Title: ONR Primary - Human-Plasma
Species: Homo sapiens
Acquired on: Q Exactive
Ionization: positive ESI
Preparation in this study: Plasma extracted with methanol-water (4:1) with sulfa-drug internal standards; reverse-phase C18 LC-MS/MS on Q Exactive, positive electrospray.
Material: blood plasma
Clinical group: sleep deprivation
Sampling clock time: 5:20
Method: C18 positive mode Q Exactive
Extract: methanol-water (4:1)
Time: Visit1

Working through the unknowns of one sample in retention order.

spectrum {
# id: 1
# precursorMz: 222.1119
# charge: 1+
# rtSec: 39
176.1068:1000 C11H14NO+ loss of CH2O2
222.1124:273 C12H16NO3+ (precursor)
158.0963:203 C11H12N+ loss of CH2O2 + H2O
175.0863:102
119.0490:50 C8H7O+
58.0655:49 C3H8N+
178.1228:43 C11H16NO+ loss of CO2
}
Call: [M+H]+ of C12H15NO3; best candidate, uncertain: 2-(2-oxopropylamino)-3-phenylpropanoic acid, CC(=O)CNC(Cc1ccccc1)C(=O)O. (p = 0.53).
Ranked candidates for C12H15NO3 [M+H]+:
  2-(2-oxopropylamino)-3-phenylpropanoic acid, CC(=O)CNC(Cc1ccccc1)C(=O)O, p=53%
  none of these, p=47%

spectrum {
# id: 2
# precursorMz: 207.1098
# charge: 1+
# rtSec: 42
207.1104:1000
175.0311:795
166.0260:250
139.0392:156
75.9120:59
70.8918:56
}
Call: Best ion formula, uncertain: C9H16N2NaO2+. This ion alone may not settle the call.

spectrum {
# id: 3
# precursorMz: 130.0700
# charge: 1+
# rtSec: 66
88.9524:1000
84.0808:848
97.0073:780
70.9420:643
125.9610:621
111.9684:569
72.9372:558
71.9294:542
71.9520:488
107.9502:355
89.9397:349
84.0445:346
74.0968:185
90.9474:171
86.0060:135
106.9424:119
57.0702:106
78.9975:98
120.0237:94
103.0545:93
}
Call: Small ions: 84.0808 C5H10N+, 57.0702 C4H9+. Commonly read as 84.0808 (lysine or pipecolate immonium), though other structures fit. Formula: undetermined. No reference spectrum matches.

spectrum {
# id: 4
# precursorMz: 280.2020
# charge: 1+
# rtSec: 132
280.2007:1000 C15H26N3O2+ (precursor)
69.0449:779 C3H5N2+
181.0165:91
262.9879:81
195.1387:75 C12H19O2+ loss of C3H7N3
114.1118:66
57.0211:59
}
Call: Best ion formula, uncertain: C15H26N3O2+. A better scan would help confirm this. (p = 0.88)

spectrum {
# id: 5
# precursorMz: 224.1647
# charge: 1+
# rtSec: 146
224.1643:1000 C13H22NO2+ (precursor)
178.1592:469 C12H20N+ loss of CH2O2
192.1014:331
207.1492:73
206.1181:60
110.0966:52 C7H12N+
164.1070:52 C10H14NO+ loss of C3H8O
156.9975:46
200.1270:43
106.8771:42
180.8815:42
}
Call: Best ion formula, uncertain: C13H22NO2+. (p = 0.81)

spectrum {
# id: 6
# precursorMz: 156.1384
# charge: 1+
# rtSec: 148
156.1384:1000 C9H18NO+ (precursor)
86.0965:177 C5H12N+ loss of C4H6O
111.1168:125 C8H15+ loss of CH3NO
114.0914:88 C6H12NO+ loss of C3H6
58.0656:54 C3H8N+ loss of C6H10O
69.0702:51 C5H9+ loss of C4H9NO
115.9640:46
57.0704:42 C4H9+ loss of C5H9NO
100.0756:36 C5H10NO+ loss of C4H8
72.9373:29
109.1010:27 C8H13+ loss of CH5NO
71.0857:27 C5H11+ loss of C4H7NO
113.9636:25
114.9656:23
97.1012:23 C7H13+ loss of C2H5NO
131.9740:20
56.9653:17
132.9756:15
133.9746:15
74.9377:15
74.0965:11 C4H12N+ loss of C5H6O
90.9476:11
}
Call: Probably FA 9:1 amide, C9H17NO, as [M+H]+. (p = 0.75)

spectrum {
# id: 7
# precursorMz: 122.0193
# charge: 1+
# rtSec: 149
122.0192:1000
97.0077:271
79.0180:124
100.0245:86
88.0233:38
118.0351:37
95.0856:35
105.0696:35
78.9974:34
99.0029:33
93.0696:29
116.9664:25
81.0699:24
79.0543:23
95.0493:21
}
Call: Formula: undetermined. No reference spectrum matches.

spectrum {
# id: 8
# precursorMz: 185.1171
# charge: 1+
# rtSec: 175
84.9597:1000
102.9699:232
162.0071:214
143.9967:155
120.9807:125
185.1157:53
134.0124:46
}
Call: Composition C10H17O3+; not identified further. This ion alone may not settle the call. Some main peaks are unassigned, so the spectrum may be mixed.

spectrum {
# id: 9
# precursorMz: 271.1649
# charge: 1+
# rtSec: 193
130.0498:1000 C5H8NO3+
171.0626:790
147.0763:326 C5H11N2O3+
125.0959:282 C8H13O+
129.0656:128 C5H9N2O2+
84.0445:127 C4H6NO+
101.0710:89 C4H9N2O+
271.1667:85 C13H23N2O4+ (precursor)
83.0602:76 C4H7N2+
55.0547:59 C4H7+
202.1923:59
131.1264:49
56.9748:46
}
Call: Tentatively the lipid FA 8:1 amide of glutamine (C13H22N2O4, [M+H]+). (p = 0.61)

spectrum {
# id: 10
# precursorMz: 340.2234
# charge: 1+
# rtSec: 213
340.2229:1000 C17H30N3O4+ (precursor)
294.2169:814 C16H28N3O2+ loss of CH2O2
110.0712:389 C5H8N3+
95.0601:162 C5H7N2+
295.2224:68
315.3435:48
271.2198:47
305.7959:47
86.0068:42
227.0872:38
63.9045:34
}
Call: Ion C17H30N3O4+, likely [M+H]+ of C17H29N3O4; structure open. Class: Carboxylic acids and derivatives. (p = 0.70).
Ranked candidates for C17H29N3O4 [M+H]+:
  CCCCCCCCC(O)CC(=O)NC(Cc1cnc[nH]1)C(=O)O (in silico), p=7%
  CCCCCCCCCC(O)C(=O)NC(Cc1cnc[nH]1)C(=O)O (in silico), p=6%
  none of these, p=87%

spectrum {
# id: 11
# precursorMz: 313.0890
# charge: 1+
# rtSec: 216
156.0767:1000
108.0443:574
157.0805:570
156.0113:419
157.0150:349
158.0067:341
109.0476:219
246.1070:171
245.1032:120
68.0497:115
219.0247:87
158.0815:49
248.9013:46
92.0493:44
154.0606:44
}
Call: Composition C12H18NaO8+; not identified further. A better scan would help confirm this.

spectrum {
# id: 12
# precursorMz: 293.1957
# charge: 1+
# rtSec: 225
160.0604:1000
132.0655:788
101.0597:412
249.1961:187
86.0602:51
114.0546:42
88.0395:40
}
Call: Small ions: 101.0597 C5H9O2+, 86.0602 C4H8NO+. Formula: undetermined. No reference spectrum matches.

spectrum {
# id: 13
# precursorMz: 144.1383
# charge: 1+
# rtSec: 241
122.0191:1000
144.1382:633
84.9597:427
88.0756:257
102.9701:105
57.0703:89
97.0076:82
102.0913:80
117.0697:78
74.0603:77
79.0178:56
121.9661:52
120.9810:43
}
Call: Ion C8H18NO+, likely [M+H]+ of C8H17NO; structure open. Some main peaks are unassigned, so the spectrum may be mixed.

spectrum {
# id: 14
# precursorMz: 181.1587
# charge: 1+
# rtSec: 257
116.9718:1000
56.9652:538
140.0683:461
163.1480:425 C12H19+ loss of H2O
181.1600:417 C12H21O+ (precursor)
83.0857:337 C6H11+ loss of C6H10O
107.0854:303 C8H11+ loss of C4H10O
139.9876:303
81.0698:296 C6H9+
95.0855:288 C7H11+ loss of C5H10O
121.1011:248 C9H13+ loss of C3H8O
55.0547:244 C4H7+
69.0701:232 C5H9+
93.0698:224 C7H9+ loss of C5H12O
97.1013:184 C7H13+ loss of C5H8O
148.9619:169
67.0545:154 C5H7+
140.9510:139
134.0123:94
135.0078:87
97.9913:84
123.1165:79 C9H15+ loss of C3H6O
}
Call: Composition C12H21O+; not identified further. (p = 1.00)

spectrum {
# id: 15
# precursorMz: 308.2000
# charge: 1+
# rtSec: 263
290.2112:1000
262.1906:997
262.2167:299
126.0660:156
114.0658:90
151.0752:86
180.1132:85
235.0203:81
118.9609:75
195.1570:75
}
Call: Formula: undetermined. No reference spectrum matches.

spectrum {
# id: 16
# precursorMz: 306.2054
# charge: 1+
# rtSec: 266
260.2004:1000 C17H26NO+ loss of CH2O2
306.2056:204 C18H28NO3+ (precursor)
167.9935:167
120.0806:165 C8H10N+
288.2311:83
261.2041:83
242.1921:56
83.0852:54 C6H11+
86.1216:46
130.0652:43 C9H8N+
}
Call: Best ion formula, uncertain: C18H28NO3+. (p = 0.59).
Ranked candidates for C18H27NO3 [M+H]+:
  CCCCCC(O)C=CCNC(Cc1ccccc1)C(=O)O, p=19%
  none of these, p=81%

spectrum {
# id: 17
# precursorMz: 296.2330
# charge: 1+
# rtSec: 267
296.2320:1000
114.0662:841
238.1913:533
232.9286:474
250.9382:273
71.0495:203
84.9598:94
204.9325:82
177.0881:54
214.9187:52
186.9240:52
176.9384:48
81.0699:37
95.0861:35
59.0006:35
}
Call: Small ions: 114.0662 C4H8N3O+, 71.0495 C4H7O+. Formula: undetermined. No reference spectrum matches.

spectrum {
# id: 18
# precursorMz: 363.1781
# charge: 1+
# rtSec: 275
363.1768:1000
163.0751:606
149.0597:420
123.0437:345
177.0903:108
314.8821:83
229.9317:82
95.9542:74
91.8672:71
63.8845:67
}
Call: Small ions: 123.0437 C7H7O2+. Ranked ion formulas (unconfirmed): C18H28NaO6+ 0.09. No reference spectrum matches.

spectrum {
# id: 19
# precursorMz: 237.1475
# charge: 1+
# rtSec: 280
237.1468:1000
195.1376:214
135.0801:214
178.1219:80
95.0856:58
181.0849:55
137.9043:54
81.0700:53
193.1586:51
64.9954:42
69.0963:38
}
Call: Precursor loses C2H2O to 195.1376, CO2 to 193.1586, C4H8 to 181.0849. Small ions: 135.0801 C9H11O+, 95.0856 C7H11+, 81.0700 C6H9+. Formula: undetermined. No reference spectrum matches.

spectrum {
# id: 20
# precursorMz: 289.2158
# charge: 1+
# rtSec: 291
97.0647:1000 C6H9O+
289.2150:889 C19H29O2+ (precursor)
109.0646:495 C7H9O+
90.9765:446
242.9057:102
105.0700:82 C8H9+
158.8083:68
98.0682:64
130.8322:57
}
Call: Likely Testosterone, CC12CCC(=O)C=C1CCC1C2CCC2(C)C(O)CCC12 (C19H28O2, [M+H]+). Class: Steroids and steroid derivatives. (p = 0.73).
Ranked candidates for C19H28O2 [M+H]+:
  Testosterone, CC12CCC(=O)C=C1CCC1C2CCC2(C)C(O)CCC12, p=73%
  CC12CCC(=O)C=C1CCC1C3CCCC3(CO)CCC12, p=4%
  Benorterone, CC12CCC(=O)C=C1CC1C2CCC2(C)C1CCC2(C)O, p=3%
  none of these, p=20%

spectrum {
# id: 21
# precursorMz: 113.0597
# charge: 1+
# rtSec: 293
113.0596:1000 C6H9O2+ (precursor)
69.0338:814 C4H5O+ loss of C2H4O
72.9373:509
90.9476:209
108.9582:50
71.9521:38
}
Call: [M+H-H2O]+ of C6H10O3; best candidate, uncertain: (Hydroxyethyl)methacrylate, C=C(C)C(=O)OCCO. (p = 0.70).
Ranked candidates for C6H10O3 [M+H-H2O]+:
  (Hydroxyethyl)methacrylate, C=C(C)C(=O)OCCO, p=70%
  none of these, p=30%

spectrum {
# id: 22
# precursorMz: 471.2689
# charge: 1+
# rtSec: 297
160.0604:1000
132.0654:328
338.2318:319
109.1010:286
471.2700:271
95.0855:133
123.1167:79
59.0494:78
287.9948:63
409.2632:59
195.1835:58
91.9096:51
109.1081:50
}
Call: Small ions: 160.0604 C6H10NO4+, 132.0654 C5H10NO3+, 123.1167 C9H15+, 109.1010 C8H13+, 95.0855 C7H11+, 59.0494 C3H7O+. Ranked ion formulas (unconfirmed): C23H39N2O8+ 0.17. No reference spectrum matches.
